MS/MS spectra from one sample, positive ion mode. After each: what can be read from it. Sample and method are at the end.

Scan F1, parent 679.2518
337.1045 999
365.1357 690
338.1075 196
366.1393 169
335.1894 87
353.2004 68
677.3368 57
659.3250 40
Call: Ion formula probably C38H40NaO10+. This ion alone may not settle the call. Retention time: 6.6 min.
Assigned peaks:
335.1894 = C19H27O5+
353.2004 = C19H29O6+

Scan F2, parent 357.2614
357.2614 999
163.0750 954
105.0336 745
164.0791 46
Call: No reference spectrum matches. Candidate ion formulas, none certain: C20H37O5+ (score 0.19, explains 76%). Retention time: 6.6 min.

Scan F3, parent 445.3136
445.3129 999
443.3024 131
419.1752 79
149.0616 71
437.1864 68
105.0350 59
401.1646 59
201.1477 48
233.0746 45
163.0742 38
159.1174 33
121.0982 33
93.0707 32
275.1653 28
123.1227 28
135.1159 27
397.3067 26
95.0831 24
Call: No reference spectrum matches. Formula: undetermined. Fragments with one fitting formula: 159.1174 C12H15+, 93.0707 C7H9+. Retention time: 6.6 min.

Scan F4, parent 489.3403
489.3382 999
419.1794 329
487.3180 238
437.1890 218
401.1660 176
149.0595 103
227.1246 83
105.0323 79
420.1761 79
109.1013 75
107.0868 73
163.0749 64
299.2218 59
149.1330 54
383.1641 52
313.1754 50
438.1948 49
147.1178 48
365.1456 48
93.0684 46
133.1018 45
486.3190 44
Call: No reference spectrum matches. Formula: undetermined. Fragments with one fitting formula: 149.1330 C11H17+, 147.1178 C11H15+, 133.1018 C10H13+, 107.0868 C8H11+. Retention time: 6.6 min.

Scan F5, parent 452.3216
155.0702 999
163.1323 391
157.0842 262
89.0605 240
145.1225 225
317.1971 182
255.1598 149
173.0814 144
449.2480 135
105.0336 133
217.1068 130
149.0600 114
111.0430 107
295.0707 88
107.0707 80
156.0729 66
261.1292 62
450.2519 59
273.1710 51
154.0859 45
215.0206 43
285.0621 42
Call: [M+NH4]+ of C22H42O8; best candidate, uncertain: Bis[2-(2-butoxyethoxy)ethyl] hexandioate, CCCCOCCOCCOC(=O)CCCCC(=O)OCCOCCOCCCC. Retention time: 6.7 min.
Ranked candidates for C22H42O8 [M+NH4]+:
Bis[2-(2-butoxyethoxy)ethyl] hexandioate, CCCCOCCOCCOC(=O)CCCCC(=O)OCCOCCOCCCC (0.66)
bis[2-[2-(2-methylpropoxy)ethoxy]ethyl] hexanedioate, CC(C)COCCOCCOC(=O)CCCCC(=O)OCCOCCOCC(C)C (0.05)
something else (0.29)
Assigned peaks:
89.0605 = C4H9O2+
105.0336 = C7H5O+
107.0707 = C4H11O3+
111.0430 = C6H7O2+
145.1225 = C8H17O2+
149.0600 = C9H9O2+
154.0859 = C8H12NO2+
155.0702 = C8H11O3+
163.1323 = C8H19O3+
173.0814 = C8H13O4+
217.1068 = C10H17O5+

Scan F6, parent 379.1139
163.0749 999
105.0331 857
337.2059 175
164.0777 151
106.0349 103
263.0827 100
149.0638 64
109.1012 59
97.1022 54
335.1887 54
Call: Ion C20H20NaO6+, likely [M+Na]+ of C20H20O6; structure open. Likely class: Benzene and substituted derivatives. Retention time: 6.7 min.
Ranked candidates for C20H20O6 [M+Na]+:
CC(COC(=O)C(C)OC(=O)c1ccccc1)OC(=O)c1ccccc1 (in silico) (0.06)
CC(COC(=O)c1ccccc1)OC(=O)C(C)OC(=O)c1ccccc1 (in silico) (0.04)
something else (0.90)
Assigned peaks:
97.1022 = C7H13+
105.0331 = C7H5O+
109.1012 = C8H13+

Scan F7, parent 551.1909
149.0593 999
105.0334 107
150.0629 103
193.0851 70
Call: Ion formula probably C30H31O10+. This scan alone may not settle the call. Retention time: 6.7 min.
Assigned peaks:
105.0334 = C7H5O+
149.0593 = C9H9O2+
193.0851 = C11H13O3+

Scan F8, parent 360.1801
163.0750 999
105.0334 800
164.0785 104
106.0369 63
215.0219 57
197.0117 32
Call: [M+NH4]+ of C20H22O5; best candidate, uncertain: Di(propylene glycol) dibenzoate, CC(COCC(C)OC(=O)c1ccccc1)OC(=O)c1ccccc1. Retention time: 6.7 min.
Ranked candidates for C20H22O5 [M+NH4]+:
Di(propylene glycol) dibenzoate, CC(COCC(C)OC(=O)c1ccccc1)OC(=O)c1ccccc1 (0.63)
2-(2-benzoyloxypropoxy)propyl benzoate, CC(COC(=O)c1ccccc1)OCC(C)OC(=O)c1ccccc1 (0.14)
2-(1-benzoyloxypropan-2-yloxy)propyl benzoate, CC(COC(=O)c1ccccc1)OC(C)COC(=O)c1ccccc1 (0.06)
3-(3-benzoyloxypropoxy)propyl benzoate, O=C(OCCCOCCCOC(=O)c1ccccc1)c1ccccc1 (0.04)
something else (0.13)
Assigned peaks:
105.0334 = C7H5O+
163.0750 = C10H11O2+ (C10H15NO3 lost)

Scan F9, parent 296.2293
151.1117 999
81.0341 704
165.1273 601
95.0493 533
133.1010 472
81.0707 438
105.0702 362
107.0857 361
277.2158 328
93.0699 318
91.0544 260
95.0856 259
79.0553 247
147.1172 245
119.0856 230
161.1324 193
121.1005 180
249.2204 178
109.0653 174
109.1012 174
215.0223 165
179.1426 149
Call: A weak lead: FA 18:3;O, C18H30O3, [M+H]+. What was isolated is the M+1 isotope of that ion. Retention time: 6.8 min.

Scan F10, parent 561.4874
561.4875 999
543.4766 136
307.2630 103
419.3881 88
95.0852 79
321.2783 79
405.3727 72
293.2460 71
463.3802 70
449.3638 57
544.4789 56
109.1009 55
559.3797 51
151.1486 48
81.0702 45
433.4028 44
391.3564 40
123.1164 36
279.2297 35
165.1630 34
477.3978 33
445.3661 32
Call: Composition C36H65O4+; not identified further. This scan alone may not settle the call. Retention time: 6.9 min.
Assigned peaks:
81.0702 = C6H9+
95.0852 = C7H11+
109.1009 = C8H13+
123.1164 = C9H15+
151.1486 = C11H19+
165.1630 = C12H21+
293.2460 = C19H33O2+
307.2630 = C20H35O2+
321.2783 = C21H37O2+
391.3564 = C26H47O2+ (C10H18O2 lost)
405.3727 = C27H49O2+ (C9H16O2 lost)
419.3881 = C28H51O2+ (C8H14O2 lost)
433.4028 = C29H53O2+ (C7H12O2 lost)
445.3661 = C29H49O3+ (C7H16O lost)
449.3638 = C28H49O4+ (C8H16 lost)
463.3802 = C29H51O4+ (C7H14 lost)
477.3978 = C30H53O4+ (C6H12 lost)
543.4766 = C36H63O3+ (H2O lost)
561.4875 = precursor

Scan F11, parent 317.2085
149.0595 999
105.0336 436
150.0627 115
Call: A weak lead: FA 18:3;O, C18H30O3, [M+Na]+. This ion alone may not settle the call. Retention time: 6.9 min.
Assigned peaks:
105.0336 = C7H5O+
149.0595 = C9H9O2+ (C9H21NaO lost)

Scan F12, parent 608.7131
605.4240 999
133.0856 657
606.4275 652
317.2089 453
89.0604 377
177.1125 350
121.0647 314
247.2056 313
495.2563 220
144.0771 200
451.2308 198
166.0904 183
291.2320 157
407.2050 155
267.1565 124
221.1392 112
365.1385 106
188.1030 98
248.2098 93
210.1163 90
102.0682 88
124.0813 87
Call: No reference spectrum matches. Formula: undetermined. Fragments with one fitting formula: 89.0604 C4H9O2+. Retention time: 6.9 min.

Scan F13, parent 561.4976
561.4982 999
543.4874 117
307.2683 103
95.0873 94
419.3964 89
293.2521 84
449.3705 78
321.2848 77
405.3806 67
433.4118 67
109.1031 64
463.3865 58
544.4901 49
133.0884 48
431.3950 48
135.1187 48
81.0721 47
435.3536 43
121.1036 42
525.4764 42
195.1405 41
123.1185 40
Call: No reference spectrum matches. Formula: undetermined. Mass differences fit H2O to 543.4874, 2 H2O to 525.4764. Fragments with one fitting formula: 135.1187 C10H15+, 123.1185 C9H15+, 109.1031 C8H13+, 95.0873 C7H11+. Retention time: 6.9 min.

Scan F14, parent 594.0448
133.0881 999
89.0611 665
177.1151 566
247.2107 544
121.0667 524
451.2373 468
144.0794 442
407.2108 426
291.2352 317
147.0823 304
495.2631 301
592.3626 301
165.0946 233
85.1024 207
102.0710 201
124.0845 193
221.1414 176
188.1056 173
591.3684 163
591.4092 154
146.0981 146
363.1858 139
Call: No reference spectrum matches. Formula: undetermined. Fragments with one fitting formula: 89.0611 C4H9O2+, 85.1024 C6H13+. Retention time: 6.9 min.

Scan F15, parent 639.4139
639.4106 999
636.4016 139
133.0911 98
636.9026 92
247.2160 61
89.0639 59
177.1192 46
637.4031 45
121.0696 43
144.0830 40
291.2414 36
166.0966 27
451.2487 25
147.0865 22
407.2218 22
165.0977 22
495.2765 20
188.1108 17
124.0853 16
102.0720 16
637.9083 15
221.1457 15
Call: Ion formula probably C33H60NaO10+. This scan alone may not settle the call. Retention time: 7.0 min.

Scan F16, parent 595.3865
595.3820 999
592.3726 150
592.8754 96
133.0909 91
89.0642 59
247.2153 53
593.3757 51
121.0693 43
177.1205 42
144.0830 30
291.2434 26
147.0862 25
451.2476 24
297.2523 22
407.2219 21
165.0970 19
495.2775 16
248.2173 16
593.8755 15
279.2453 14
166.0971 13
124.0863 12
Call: Ion formula probably C31H56NaO9+. This scan alone may not settle the call. Retention time: 7.0 min.

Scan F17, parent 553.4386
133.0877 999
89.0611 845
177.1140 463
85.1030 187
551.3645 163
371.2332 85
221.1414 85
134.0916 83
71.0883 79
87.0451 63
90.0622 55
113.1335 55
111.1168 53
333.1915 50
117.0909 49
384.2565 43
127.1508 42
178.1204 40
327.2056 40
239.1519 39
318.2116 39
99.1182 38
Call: Ion formula probably C29H61O9+. This scan alone may not settle the call. Retention time: 7.3 min.
Ranked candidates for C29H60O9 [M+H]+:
CCCCCCCCCCCCCOCCOCCOCCOCCOCCOCCOCCOCCO (0.15)
something else (0.85)
Assigned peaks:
85.1030 = C6H13+
87.0451 = C4H7O2+
89.0611 = C4H9O2+
111.1168 = C8H15+
113.1335 = C8H17+
117.0909 = C6H13O2+
133.0877 = C6H13O3+
177.1140 = C8H17O4+

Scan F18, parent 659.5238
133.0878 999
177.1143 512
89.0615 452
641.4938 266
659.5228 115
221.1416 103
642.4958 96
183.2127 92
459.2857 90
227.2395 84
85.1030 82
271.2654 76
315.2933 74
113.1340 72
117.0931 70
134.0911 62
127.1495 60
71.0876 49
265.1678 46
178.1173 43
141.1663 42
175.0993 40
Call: Ion formula probably C39H72NaO6+. Retention time: 7.4 min.
Assigned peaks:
85.1030 = C6H13+
113.1340 = C8H17+
127.1495 = C9H19+
183.2127 = C13H27+
227.2395 = C15H31O+
265.1678 = C12H25O6+
271.2654 = C17H35O2+
315.2933 = C19H39O3+
659.5228 = precursor

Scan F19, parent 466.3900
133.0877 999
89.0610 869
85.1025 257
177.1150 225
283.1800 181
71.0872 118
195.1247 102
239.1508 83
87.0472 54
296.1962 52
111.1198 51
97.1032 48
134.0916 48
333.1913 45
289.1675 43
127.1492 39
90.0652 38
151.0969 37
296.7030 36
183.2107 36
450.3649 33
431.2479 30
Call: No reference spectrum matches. Formula: undetermined. Fragments with one fitting formula: 89.0610 C4H9O2+, 85.1025 C6H13+, 71.0872 C5H11+. Retention time: 7.4 min.

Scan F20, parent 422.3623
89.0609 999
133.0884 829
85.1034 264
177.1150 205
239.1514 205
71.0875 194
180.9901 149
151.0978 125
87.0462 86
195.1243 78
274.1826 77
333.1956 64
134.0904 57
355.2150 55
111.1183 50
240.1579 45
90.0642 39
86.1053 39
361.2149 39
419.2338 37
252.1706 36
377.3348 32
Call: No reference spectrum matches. Formula: undetermined. Fragments with one fitting formula: 111.1183 C8H15+, 89.0609 C4H9O2+. Retention time: 7.4 min.

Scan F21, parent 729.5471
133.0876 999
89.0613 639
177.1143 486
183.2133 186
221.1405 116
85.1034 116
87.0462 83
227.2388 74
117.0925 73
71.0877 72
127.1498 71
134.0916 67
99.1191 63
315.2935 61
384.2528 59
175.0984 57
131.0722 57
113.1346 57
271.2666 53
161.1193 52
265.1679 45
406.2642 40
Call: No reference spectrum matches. Formula: undetermined. Fragments with one fitting formula: 127.1498 C9H19+, 117.0925 C6H13O2+, 89.0613 C4H9O2+. Retention time: 7.4 min.

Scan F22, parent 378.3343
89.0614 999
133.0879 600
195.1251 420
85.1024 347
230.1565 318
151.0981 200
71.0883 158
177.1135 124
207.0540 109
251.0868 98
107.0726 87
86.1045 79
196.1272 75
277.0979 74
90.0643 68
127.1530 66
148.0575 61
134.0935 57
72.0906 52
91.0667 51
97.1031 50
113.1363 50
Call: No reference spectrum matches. Formula: undetermined. Fragments with one fitting formula: 89.0614 C4H9O2+, 85.1024 C6H13+. Retention time: 7.4 min.

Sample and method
Species: Homo sapiens
Mass spectrometer: maXis
Study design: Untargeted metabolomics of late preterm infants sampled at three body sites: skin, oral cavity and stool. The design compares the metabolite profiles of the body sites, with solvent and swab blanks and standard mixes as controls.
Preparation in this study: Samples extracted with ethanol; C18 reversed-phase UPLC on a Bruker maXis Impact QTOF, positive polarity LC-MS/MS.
Clinical group: healthy late preterm infant
Method: C18 RP-UPLC maXis Impact positive mode
Material: oral cavity swab
MassIVE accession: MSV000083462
